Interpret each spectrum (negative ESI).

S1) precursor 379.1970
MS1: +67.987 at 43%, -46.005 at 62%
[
329.7837, 68
113.0610, 72 [C6H9O2-]
59.0138, 100 [C2H3O2-]
57.0342, 74 [C3H5O-]
56.0663, 60
]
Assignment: Ion formula probably C17H31O9-. Observed at 467 s. Energy setting: 30.

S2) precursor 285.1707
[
285.1721, 51 [C15H25O5- (precursor)]
267.0630, 33
217.1711, 33
128.0905, 38
121.0294, 40 [C7H5O2- (loss of C8H20O3)]
87.0084, 55 [C3H3O3- (loss of C12H22O2)]
59.0139, 100 [C2H3O2-]
57.9094, 34
]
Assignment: Ion formula probably C15H25O5-. The spectrum may be mixed. Observed at 467 s. Energy setting: 30.

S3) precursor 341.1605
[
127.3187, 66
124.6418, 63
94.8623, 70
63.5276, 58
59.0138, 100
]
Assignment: Ion formula C17H25O7-; adduct and structure open. A better scan would help confirm this. The spectrum may be mixed. Observed at 469 s. Energy setting: 30.

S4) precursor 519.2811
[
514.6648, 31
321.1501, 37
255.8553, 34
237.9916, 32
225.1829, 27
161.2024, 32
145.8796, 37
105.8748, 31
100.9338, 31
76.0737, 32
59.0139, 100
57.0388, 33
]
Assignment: Ion formula probably C25H43O11-. This ion alone may not settle the call. Some main peaks are unassigned, so the spectrum may be mixed. The spectrum may be mixed. Observed at 469 s. Energy setting: 30.

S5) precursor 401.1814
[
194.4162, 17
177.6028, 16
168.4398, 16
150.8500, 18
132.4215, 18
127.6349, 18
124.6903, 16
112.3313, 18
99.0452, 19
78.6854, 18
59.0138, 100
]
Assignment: Ion formula C19H29O9-; adduct and structure open. Some main peaks are unassigned, so the spectrum may be mixed. The spectrum may be mixed. Observed at 469 s. Energy setting: 30.

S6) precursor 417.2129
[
115.3836, 12
66.7340, 13
59.0138, 100 [C2H3O2-]
57.0346, 19 [C3H5O-]
]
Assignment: Ion formula probably C20H33O9-. The spectrum may be mixed. Observed at 469 s. Energy setting: 30.

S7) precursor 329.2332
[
286.6990, 19
248.9707, 18
248.2612, 18
174.8554, 19
143.0711, 27 [C7H11O3- (loss of C11H22O2)]
131.0228, 20
99.0449, 22 [C5H7O2-]
87.0085, 41 [C3H3O3-]
59.0138, 100 [C2H3O2-]
]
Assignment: Ion formula probably C18H33O5-. A better scan would help confirm this. The spectrum may be mixed. Observed at 470 s. Energy setting: 30.

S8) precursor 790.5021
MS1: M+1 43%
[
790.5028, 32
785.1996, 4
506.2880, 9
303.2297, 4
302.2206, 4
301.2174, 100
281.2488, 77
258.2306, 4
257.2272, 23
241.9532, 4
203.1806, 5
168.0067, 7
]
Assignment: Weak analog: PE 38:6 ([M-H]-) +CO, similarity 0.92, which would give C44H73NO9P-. Observed at 467 s. Energy setting: 30.

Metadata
Sample origin: Caenorhabditis elegans
Instrument: Thermo Orbitrap ID-X Tribrid
This injection: genotype: osm-8(dr170) mutant; material: whole worms (day 1 adults); method: negative mode lipidomics, C18; time: day 1 adult; medium: NGM plates with OP50, 51 mM NaCl; sample source: C.Elegans tissue
Data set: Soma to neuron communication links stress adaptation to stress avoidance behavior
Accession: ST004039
